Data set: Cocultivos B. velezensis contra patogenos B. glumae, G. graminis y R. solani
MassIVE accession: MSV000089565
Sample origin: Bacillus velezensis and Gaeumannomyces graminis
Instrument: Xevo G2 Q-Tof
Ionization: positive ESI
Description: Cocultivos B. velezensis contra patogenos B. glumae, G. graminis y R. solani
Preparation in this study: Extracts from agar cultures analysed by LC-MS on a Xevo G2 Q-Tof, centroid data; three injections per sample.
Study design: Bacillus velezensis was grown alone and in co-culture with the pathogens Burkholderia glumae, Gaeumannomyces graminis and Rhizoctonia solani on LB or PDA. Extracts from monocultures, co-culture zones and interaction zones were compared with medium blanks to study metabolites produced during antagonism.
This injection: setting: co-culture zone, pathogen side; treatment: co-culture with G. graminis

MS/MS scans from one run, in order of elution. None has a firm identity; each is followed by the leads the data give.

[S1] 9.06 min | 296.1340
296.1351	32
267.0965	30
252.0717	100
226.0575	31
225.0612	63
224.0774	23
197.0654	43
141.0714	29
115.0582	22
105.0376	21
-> Tentative formulas, best first: C15H22NO3S+, score 0.52. If right, neutral C15H21NO3S, [M+H]+. If C15H22NO3S+: peaks explained: 252.0717 C12H14NO3S+, 197.0654 C10H13O2S+, 141.0714 C11H9+, 115.0582 C6H11S+, 105.0376 C4H9OS+.

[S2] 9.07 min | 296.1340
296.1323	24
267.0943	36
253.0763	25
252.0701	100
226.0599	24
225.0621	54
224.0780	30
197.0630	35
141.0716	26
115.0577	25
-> Tentative formulas, best first: C15H22NO3S+, score 0.31.

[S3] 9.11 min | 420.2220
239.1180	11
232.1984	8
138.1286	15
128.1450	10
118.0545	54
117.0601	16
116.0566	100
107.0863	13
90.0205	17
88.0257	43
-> Small ions: 138.1286 C9H16N+, 128.1450 C8H18N+, 107.0863 C8H11+.

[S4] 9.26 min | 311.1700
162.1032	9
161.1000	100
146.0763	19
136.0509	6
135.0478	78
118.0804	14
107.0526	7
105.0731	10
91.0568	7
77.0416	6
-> Tentative formulas, best first: C17H27O3S+, score 0.32.

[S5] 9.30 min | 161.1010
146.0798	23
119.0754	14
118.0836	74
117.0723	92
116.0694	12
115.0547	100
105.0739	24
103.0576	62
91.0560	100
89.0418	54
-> Unassigned.

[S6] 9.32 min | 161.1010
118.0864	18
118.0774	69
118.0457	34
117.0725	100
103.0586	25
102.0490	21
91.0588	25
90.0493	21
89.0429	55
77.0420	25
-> Unknown.

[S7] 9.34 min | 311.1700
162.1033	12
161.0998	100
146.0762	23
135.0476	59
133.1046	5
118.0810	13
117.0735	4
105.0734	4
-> Tentative formulas, best first: C17H27O3S+, score 0.33.

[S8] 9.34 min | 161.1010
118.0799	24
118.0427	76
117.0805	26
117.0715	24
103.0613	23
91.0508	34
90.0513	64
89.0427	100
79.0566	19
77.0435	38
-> Tentative composition C8H17OS+. Some main peaks are unassigned, so the spectrum may be mixed.

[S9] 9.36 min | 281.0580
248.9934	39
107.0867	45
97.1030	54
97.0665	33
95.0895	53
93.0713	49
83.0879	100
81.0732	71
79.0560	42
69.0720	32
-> Small ions: 107.0867 C8H11+, 93.0713 C7H9+.

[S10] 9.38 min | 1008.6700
568.4042	33
455.3154	62
441.2781	50
437.3088	41	C29H41O3+
342.2269	100
328.1914	41	C16H22N7O+
324.2224	75	C21H28N2O+•
227.1802	59	C17H23+
199.1852	41
86.0999	30
-> [M+H]+ of C51H89N7O13; a weak lead is Surfactin A, CC(C)CCCCCCCC1CC(=O)NC(CCC(=O)O)C(=O)NC(CC(C)C)C(=O)NC(CC(C)C)C(=O)NC(C(C)C)C(=O)NC(CC(=O)O)C(=O)NC(CC(C)C)C(=O)NC(CC(C)C)C(=O)O1 or something close to it. A better scan would help confirm this.

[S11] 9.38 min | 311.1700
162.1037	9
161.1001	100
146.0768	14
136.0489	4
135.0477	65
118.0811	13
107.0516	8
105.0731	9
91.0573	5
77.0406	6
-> Tentative formulas, best first: C17H27O3S+, score 0.36.

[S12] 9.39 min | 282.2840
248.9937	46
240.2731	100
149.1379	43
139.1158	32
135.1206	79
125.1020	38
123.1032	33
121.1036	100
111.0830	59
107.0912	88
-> Losses from the precursor: C2H2O to 240.2731.

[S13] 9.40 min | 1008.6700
568.4036	36
455.3151	69
441.2787	72
437.3087	48	C29H41O3+
342.2278	100	C14H28N7O3+
328.1933	50	C20H26NO3+
324.2225	78	C21H28N2O+•
227.1823	70
199.1845	40
86.0991	42
-> [M+H]+ of C51H89N7O13; a weak lead is Surfactin A, CC(C)CCCCCCCC1CC(=O)NC(CCC(=O)O)C(=O)NC(CC(C)C)C(=O)NC(CC(C)C)C(=O)NC(C(C)C)C(=O)NC(CC(=O)O)C(=O)NC(CC(C)C)C(=O)NC(CC(C)C)C(=O)O1 or something close to it. A better scan would help confirm this.

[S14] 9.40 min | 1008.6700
685.4597	39
455.3177	73
441.2778	67
437.3065	50
342.2286	100
328.1928	50	C20H26NO3+
324.2224	76	C21H28N2O+•
227.1798	79
199.1837	60
86.0992	43
-> [M+H]+ of C51H89N7O13; a weak lead is Surfactin A, CC(C)CCCCCCCC1CC(=O)NC(CCC(=O)O)C(=O)NC(CC(C)C)C(=O)NC(CC(C)C)C(=O)NC(C(C)C)C(=O)NC(CC(=O)O)C(=O)NC(CC(C)C)C(=O)NC(CC(C)C)C(=O)O1 or something close to it. A better scan would help confirm this.

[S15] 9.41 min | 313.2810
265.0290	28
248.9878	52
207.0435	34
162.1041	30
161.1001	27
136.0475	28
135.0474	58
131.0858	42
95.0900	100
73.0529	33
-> No annotation.

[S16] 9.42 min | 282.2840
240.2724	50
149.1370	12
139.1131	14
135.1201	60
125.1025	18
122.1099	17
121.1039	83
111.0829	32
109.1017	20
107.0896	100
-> Losses from the precursor: C2H2O to 240.2724.

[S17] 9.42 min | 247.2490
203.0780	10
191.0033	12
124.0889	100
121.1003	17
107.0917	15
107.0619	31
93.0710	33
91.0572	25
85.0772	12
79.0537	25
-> No confident match or formula.

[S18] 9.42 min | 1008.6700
455.3164	57
441.2783	55
437.3049	37
342.2262	100
328.1922	32	C20H26NO3+
324.2217	62
229.1220	23	C11H13N6+
227.1801	54	C17H23+
199.1852	51
86.1001	38
-> [M+H]+ of C51H89N7O13; a weak lead is Surfactin A, CC(C)CCCCCCCC1CC(=O)NC(CCC(=O)O)C(=O)NC(CC(C)C)C(=O)NC(CC(C)C)C(=O)NC(C(C)C)C(=O)NC(CC(=O)O)C(=O)NC(CC(C)C)C(=O)NC(CC(C)C)C(=O)O1 or something close to it. A better scan would help confirm this.

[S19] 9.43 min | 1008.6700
455.3170	59
441.2794	77
437.3055	38
342.2245	100
328.1930	54	C20H26NO3+
324.2221	93
227.1790	67
201.1277	37	C12H15N3+•
199.1850	48
86.0995	39
-> [M+H]+ of C51H89N7O13; a weak lead is Surfactin A, CC(C)CCCCCCCC1CC(=O)NC(CCC(=O)O)C(=O)NC(CC(C)C)C(=O)NC(CC(C)C)C(=O)NC(C(C)C)C(=O)NC(CC(=O)O)C(=O)NC(CC(C)C)C(=O)NC(CC(C)C)C(=O)O1 or something close to it. A better scan would help confirm this.

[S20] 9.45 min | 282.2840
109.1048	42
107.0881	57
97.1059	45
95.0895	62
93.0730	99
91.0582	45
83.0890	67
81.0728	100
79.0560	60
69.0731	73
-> Not annotated.

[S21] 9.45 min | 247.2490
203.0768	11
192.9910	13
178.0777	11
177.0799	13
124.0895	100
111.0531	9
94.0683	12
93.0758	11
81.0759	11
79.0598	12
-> No annotation.

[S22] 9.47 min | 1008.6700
455.3130	64
441.2785	71
437.2993	69
342.2332	97	C21H30N2O2+•
342.2010	58	C11H28N5O7+
328.1939	87	C20H26NO3+
324.2219	100
227.1788	86
201.1261	59
86.0991	62
-> [M+H]+ of C51H89N7O13; a weak lead is Surfactin A, CC(C)CCCCCCCC1CC(=O)NC(CCC(=O)O)C(=O)NC(CC(C)C)C(=O)NC(CC(C)C)C(=O)NC(C(C)C)C(=O)NC(CC(=O)O)C(=O)NC(CC(C)C)C(=O)NC(CC(C)C)C(=O)O1 or something close to it. A better scan would help confirm this.

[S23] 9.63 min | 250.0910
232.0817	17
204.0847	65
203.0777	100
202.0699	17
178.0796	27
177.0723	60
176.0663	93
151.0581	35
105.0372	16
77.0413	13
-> Tentative formulas, best first: C13H16NO2S+, score 0.90. If right, neutral C13H15NO2S, [M+H]+. If C13H16NO2S+: fragment formulas: 232.0817 C13H14NOS+, 204.0847 C12H14NS+, 202.0699 C12H12NS+, 151.0581 C9H11S+, 105.0372 C4H9OS+. Losses from the precursor: CH2O2 to 204.0847.

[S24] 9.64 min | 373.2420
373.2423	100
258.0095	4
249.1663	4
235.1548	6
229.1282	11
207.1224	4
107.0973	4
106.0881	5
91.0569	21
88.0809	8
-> Not annotated.

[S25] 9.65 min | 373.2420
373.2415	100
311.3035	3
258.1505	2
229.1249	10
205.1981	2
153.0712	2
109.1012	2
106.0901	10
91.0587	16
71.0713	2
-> Small ions: 109.1012 C8H13+.

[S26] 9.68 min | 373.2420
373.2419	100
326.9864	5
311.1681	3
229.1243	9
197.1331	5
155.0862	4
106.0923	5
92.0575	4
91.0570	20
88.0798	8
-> Small ions: 155.0862 C12H11+.

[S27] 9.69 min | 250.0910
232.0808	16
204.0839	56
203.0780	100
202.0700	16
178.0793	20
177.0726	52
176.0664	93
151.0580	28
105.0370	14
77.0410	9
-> Losses from the precursor: H2O to 232.0808, CH2O2 to 204.0839.

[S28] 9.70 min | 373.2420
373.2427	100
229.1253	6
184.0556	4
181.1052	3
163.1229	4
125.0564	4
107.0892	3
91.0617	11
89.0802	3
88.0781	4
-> No annotation.

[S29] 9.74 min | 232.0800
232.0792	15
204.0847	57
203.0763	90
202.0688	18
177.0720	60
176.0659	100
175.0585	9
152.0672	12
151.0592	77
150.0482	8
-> Losses from the precursor: CO to 204.0847, CH2O to 202.0688.

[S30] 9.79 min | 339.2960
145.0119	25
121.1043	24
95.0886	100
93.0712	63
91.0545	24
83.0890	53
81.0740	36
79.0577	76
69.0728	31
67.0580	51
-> Small ions: 93.0712 C7H9+, 91.0545 C7H7+. Often a marker: 91.0545 (benzyl or tropylium); isomers are possible.
